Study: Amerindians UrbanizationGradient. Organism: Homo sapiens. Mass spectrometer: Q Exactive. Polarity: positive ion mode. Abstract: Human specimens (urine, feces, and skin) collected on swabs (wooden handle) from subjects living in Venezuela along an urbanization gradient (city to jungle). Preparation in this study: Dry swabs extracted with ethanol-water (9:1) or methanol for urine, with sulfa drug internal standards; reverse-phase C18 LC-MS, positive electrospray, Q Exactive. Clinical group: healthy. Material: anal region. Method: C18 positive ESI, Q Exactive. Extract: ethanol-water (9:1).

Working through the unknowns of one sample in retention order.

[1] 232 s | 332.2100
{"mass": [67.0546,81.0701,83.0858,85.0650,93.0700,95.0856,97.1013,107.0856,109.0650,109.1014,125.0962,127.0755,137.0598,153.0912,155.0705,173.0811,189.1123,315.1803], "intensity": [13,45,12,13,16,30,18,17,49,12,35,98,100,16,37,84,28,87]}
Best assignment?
Fragments with one fitting formula: 109.1014 C8H13+, 107.0856 C8H11+, 97.1013 C7H13+, 95.0856 C7H11+, 93.0700 C7H9+, 83.0858 C6H11+, 81.0701 C6H9+, 67.0546 C5H7+. No confident formula. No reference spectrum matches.

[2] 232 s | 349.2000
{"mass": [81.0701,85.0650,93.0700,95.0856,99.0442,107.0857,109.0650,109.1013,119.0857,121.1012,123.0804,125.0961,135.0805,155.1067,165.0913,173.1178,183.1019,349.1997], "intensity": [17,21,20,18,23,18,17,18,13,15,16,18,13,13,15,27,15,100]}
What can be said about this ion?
Composition C20H29O5+; not identified further. This scan alone may not settle the call. (p = 0.96).
Annotated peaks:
81.0701 C6H9+
85.0650 C5H9O+
93.0700 C7H9+
95.0856 C7H11+
99.0442 C5H7O2+
107.0857 C8H11+
109.0650 C7H9O+
109.1013 C8H13+
119.0857 C9H11+
155.1067 C9H15O2+
165.0913 C10H13O2+
173.1178 C9H17O3+
183.1019 C10H15O3+
349.1997 C20H29O5+ (precursor)

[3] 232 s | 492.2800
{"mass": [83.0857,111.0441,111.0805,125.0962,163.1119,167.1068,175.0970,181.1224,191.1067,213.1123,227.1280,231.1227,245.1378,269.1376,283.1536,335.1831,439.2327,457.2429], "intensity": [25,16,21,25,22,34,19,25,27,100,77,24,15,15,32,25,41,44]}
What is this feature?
Best ion formula, uncertain: C23H42NO10+.
Annotated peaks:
83.0857 C6H11+
111.0441 C6H7O2+
111.0805 C7H11O+
163.1119 C11H15O+
167.1068 C10H15O2+
175.0970 C8H15O4+
181.1224 C11H17O2+
191.1067 C12H15O2+
213.1123 C11H17O4+
227.1280 C12H19O4+
231.1227 C11H19O5+
245.1378 C12H21O5+
269.1376 C14H21O5+
283.1536 C15H23O5+
439.2327 C23H35O8+
457.2429 C23H37O9+

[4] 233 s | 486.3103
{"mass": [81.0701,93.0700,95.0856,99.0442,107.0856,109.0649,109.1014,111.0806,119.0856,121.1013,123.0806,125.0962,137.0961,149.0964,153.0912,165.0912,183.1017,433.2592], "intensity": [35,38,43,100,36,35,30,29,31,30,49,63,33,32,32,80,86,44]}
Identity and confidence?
Fragments with one fitting formula: 119.0856 C9H11+, 109.1014 C8H13+, 107.0856 C8H11+, 95.0856 C7H11+, 93.0700 C7H9+, 81.0701 C6H9+. No confident formula. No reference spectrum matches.

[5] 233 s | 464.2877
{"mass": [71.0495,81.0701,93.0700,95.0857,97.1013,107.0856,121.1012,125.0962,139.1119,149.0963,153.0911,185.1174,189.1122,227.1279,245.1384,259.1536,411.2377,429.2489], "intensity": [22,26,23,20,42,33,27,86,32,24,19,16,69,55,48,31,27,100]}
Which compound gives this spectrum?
Best ion formula, uncertain: C22H42NO9+.
Annotated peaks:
71.0495 C4H7O+
81.0701 C6H9+
93.0700 C7H9+
95.0857 C7H11+
97.1013 C7H13+
107.0856 C8H11+
139.1119 C9H15O+
153.0911 C9H13O2+
185.1174 C10H17O3+
189.1122 C9H17O4+
227.1279 C12H19O4+
245.1384 C12H21O5+
259.1536 C13H23O5+
411.2377 C22H35O7+
429.2489 C22H37O8+

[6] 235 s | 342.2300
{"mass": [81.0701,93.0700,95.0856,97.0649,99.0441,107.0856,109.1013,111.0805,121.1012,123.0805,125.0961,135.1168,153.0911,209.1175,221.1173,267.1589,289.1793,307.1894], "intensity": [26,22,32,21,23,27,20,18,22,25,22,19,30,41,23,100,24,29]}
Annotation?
Fragments with one fitting formula: 135.1168 C10H15+, 109.1013 C8H13+, 107.0856 C8H11+, 95.0856 C7H11+, 93.0700 C7H9+, 81.0701 C6H9+. No confident formula. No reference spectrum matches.

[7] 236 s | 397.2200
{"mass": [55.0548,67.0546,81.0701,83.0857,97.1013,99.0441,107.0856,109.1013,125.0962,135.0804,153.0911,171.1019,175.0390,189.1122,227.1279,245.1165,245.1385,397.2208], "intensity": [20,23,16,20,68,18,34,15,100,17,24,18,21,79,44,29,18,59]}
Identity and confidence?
Best ion formula, uncertain: C19H34NaO7+. Another ion of the same compound would help confirm this. (p = 0.81).
Annotated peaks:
55.0548 C4H7+
67.0546 C5H7+
81.0701 C6H9+
83.0857 C6H11+
97.1013 C7H13+
99.0441 C5H7O2+
107.0856 C8H11+
109.1013 C8H13+
153.0911 C9H13O2+
171.1019 C9H15O3+
175.0390 C10H7O3+
189.1122 C9H17O4+
227.1279 C12H19O4+
245.1385 C12H21O5+
397.2208 C19H34NaO7+ (precursor)

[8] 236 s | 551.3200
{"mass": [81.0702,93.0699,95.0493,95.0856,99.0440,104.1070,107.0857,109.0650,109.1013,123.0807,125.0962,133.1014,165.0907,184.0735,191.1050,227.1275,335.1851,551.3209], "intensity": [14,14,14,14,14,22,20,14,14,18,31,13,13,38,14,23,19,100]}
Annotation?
Fragments with one fitting formula: 109.1013 C8H13+, 109.0650 C7H9O+, 107.0857 C8H11+, 104.1070 C5H14NO+, 95.0856 C7H11+, 93.0699 C7H9+, 81.0702 C6H9+. Often a marker: 104.1070 (choline); isomers are possible. No confident formula. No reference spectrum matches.

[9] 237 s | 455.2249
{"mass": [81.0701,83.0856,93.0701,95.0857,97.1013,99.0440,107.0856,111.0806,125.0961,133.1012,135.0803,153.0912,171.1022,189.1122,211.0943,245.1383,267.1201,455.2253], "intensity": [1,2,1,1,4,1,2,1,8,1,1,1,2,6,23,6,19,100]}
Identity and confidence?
Best ion formula, uncertain: C21H36NaO9+.
Annotated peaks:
81.0701 C6H9+
83.0856 C6H11+
93.0701 C7H9+
95.0857 C7H11+
97.1013 C7H13+
99.0440 C5H7O2+
107.0856 C8H11+
111.0806 C7H11O+
153.0912 C9H13O2+
171.1022 C9H15O3+
189.1122 C9H17O4+
211.0943 C9H16NaO4+
245.1383 C12H21O5+
267.1201 C12H20NaO5+
455.2253 C21H36NaO9+ (precursor)

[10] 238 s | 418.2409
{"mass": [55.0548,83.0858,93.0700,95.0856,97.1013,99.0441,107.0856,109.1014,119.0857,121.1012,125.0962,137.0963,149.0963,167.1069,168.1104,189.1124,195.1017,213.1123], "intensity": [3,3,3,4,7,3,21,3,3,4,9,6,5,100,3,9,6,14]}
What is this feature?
Fragments with one fitting formula: 107.0856 C8H11+, 97.1013 C7H13+. Ranked ion formulas (unconfirmed): C18H37NNaO8+ (94% of fragment height). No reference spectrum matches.

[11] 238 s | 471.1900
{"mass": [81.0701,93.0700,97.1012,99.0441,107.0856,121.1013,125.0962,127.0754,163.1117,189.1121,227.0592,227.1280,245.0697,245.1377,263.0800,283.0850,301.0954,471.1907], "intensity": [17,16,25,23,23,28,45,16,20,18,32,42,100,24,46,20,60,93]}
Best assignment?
Fragments with one fitting formula: 107.0856 C8H11+, 97.1012 C7H13+, 93.0700 C7H9+, 81.0701 C6H9+. No confident formula. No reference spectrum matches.

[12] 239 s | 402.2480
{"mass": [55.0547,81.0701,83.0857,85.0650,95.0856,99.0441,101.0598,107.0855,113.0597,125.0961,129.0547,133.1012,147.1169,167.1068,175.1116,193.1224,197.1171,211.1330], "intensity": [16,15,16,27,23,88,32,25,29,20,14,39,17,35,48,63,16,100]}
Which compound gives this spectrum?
Ion C20H36NO7+, likely [M+NH4]+ of C20H32O7; structure open. (p = 0.78).
Annotated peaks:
55.0547 C4H7+
81.0701 C6H9+
83.0857 C6H11+
85.0650 C5H9O+
95.0856 C7H11+
99.0441 C5H7O2+
101.0598 C5H9O2+
107.0855 C8H11+
113.0597 C6H9O2+
129.0547 C6H9O3+
147.1169 C11H15+
167.1068 C10H15O2+
175.1116 C12H15O+
193.1224 C12H17O2+
197.1171 C11H17O3+
211.1330 C12H19O3+

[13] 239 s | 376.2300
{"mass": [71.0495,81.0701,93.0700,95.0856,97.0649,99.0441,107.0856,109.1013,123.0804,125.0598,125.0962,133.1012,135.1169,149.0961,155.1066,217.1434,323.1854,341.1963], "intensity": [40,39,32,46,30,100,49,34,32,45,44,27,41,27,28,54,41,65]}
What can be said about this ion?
Fragments with one fitting formula: 135.1169 C10H15+, 109.1013 C8H13+, 107.0856 C8H11+, 95.0856 C7H11+, 93.0700 C7H9+, 81.0701 C6H9+, 71.0495 C4H7O+. No confident formula. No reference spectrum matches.

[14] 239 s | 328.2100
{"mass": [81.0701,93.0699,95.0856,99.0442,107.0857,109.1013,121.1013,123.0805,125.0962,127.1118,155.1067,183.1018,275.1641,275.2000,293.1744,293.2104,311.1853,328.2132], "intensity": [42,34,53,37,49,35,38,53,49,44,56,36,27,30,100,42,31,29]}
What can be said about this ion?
Mass differences fit H2O + NH3 to 293.1744. Ranked ion formulas (unconfirmed): C17H30NO5+ (91% of fragment height). Assuming C17H30NO5+: peaks explained: 311.1853 C17H27O5+, 293.1744 C17H25O4+, 275.1641 C17H23O3+, 183.1018 C10H15O3+, 155.1067 C9H15O2+, 127.1118 C8H15O+, 109.1013 C8H13+, 107.0857 C8H11+, 99.0442 C5H7O2+, 95.0856 C7H11+, 93.0699 C7H9+, 81.0701 C6H9+. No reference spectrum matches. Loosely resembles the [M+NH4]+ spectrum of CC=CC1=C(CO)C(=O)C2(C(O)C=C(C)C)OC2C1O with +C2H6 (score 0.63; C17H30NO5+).

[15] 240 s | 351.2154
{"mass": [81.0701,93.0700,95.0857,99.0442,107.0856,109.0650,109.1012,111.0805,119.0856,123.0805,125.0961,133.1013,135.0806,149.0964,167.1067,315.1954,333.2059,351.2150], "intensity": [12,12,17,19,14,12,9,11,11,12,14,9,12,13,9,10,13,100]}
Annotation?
Ion C20H31O5+, likely [M+H]+ of C20H30O5; structure open. (p = 0.78).
Annotated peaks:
81.0701 C6H9+
93.0700 C7H9+
95.0857 C7H11+
99.0442 C5H7O2+
107.0856 C8H11+
109.0650 C7H9O+
109.1012 C8H13+
111.0805 C7H11O+
119.0856 C9H11+
167.1067 C10H15O2+
315.1954 C20H27O3+
333.2059 C20H29O4+
351.2150 C20H31O5+ (precursor)

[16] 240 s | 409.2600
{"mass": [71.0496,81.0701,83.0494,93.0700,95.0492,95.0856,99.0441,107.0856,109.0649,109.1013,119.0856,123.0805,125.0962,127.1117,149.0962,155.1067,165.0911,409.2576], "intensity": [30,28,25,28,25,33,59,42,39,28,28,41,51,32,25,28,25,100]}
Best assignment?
Fragments with one fitting formula: 119.0856 C9H11+, 109.1013 C8H13+, 107.0856 C8H11+, 95.0856 C7H11+, 93.0700 C7H9+, 83.0494 C5H7O+, 81.0701 C6H9+, 71.0496 C4H7O+. Ranked ion formulas (unconfirmed): C23H37O6+ (100% of fragment height). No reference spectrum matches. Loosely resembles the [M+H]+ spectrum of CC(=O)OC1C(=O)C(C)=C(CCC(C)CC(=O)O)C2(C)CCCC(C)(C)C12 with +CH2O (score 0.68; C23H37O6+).

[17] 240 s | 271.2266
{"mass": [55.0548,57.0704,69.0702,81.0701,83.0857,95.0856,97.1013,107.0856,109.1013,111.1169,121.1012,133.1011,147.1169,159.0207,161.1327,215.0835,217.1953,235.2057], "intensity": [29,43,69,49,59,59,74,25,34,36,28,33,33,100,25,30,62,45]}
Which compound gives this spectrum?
Composition C16H31O3+; not identified further. (p = 0.96).
Annotated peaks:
55.0548 C4H7+
57.0704 C4H9+
69.0702 C5H9+
81.0701 C6H9+
83.0857 C6H11+
95.0856 C7H11+
97.1013 C7H13+
107.0856 C8H11+
109.1013 C8H13+
111.1169 C8H15+
147.1169 C11H15+
217.1953 C16H25+
235.2057 C16H27O+

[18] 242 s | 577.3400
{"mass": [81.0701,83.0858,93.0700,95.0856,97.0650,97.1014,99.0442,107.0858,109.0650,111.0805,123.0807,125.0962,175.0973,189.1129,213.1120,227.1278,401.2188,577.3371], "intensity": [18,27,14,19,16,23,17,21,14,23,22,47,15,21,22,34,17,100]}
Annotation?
Fragments with one fitting formula: 109.0650 C7H9O+, 107.0858 C8H11+, 97.1014 C7H13+, 95.0856 C7H11+, 93.0700 C7H9+, 83.0858 C6H11+, 81.0701 C6H9+. Ranked ion formulas (unconfirmed): C32H49O9+ (100% of fragment height); C29H53O9S+ (100% of fragment height). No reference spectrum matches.

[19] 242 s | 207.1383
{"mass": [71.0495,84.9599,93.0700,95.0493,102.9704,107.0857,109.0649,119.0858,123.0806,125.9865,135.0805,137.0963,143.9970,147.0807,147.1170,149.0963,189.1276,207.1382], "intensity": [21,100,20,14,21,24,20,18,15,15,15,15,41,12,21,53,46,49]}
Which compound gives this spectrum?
Composition C13H19O2+; not identified further. (p = 1.00).
Annotated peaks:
71.0495 C4H7O+
93.0700 C7H9+
95.0493 C6H7O+
107.0857 C8H11+
109.0649 C7H9O+
119.0858 C9H11+
137.0963 C9H13O+
147.0807 C10H11O+
147.1170 C11H15+
189.1276 C13H17O+
207.1382 C13H19O2+ (precursor)

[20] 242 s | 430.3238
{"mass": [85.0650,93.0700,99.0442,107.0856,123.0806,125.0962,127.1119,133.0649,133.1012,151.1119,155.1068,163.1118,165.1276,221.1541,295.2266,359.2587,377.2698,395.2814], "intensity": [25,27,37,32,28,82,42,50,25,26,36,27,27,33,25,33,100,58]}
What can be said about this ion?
Fragments with one fitting formula: 107.0856 C8H11+, 93.0700 C7H9+. No confident formula. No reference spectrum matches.

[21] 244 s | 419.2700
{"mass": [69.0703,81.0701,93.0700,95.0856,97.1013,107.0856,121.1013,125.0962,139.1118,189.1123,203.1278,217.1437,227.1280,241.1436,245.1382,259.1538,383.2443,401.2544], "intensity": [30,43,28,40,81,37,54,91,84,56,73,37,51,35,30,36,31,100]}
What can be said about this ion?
Fragments with one fitting formula: 107.0856 C8H11+, 97.1013 C7H13+, 95.0856 C7H11+, 93.0700 C7H9+, 81.0701 C6H9+, 69.0703 C5H9+. No confident formula. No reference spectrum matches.

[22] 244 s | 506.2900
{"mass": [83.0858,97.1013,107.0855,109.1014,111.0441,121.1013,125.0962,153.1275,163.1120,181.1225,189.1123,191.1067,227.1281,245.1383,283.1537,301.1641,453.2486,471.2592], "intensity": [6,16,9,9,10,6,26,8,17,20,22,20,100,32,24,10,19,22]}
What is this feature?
Fragments with one fitting formula: 109.1014 C8H13+, 107.0855 C8H11+, 97.1013 C7H13+, 83.0858 C6H11+. No confident formula. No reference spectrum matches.

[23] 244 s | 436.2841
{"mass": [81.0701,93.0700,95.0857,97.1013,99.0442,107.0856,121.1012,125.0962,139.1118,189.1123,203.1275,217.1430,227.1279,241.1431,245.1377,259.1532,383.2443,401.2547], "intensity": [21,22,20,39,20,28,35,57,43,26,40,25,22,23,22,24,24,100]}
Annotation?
Fragments with one fitting formula: 107.0856 C8H11+, 97.1013 C7H13+, 95.0857 C7H11+, 93.0700 C7H9+, 81.0701 C6H9+. No confident formula. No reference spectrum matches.

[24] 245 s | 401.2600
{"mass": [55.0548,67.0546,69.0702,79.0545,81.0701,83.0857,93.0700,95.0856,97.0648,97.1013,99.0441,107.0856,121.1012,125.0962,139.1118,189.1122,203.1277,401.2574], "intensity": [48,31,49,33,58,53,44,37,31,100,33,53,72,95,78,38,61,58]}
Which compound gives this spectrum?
Fragments with one fitting formula: 107.0856 C8H11+, 97.1013 C7H13+, 95.0856 C7H11+, 93.0700 C7H9+, 83.0857 C6H11+, 81.0701 C6H9+, 79.0545 C6H7+, 69.0702 C5H9+, 67.0546 C5H7+, 55.0548 C4H7+. No confident formula. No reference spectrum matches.

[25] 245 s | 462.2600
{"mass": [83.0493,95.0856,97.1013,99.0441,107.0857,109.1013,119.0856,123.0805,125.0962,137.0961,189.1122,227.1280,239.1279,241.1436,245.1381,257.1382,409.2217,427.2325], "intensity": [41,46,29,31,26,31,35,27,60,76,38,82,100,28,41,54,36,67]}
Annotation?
Fragments with one fitting formula: 119.0856 C9H11+, 109.1013 C8H13+, 107.0857 C8H11+, 97.1013 C7H13+, 95.0856 C7H11+, 83.0493 C5H7O+. Ranked ion formulas (unconfirmed): C24H36N3O6+ (94% of fragment height). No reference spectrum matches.
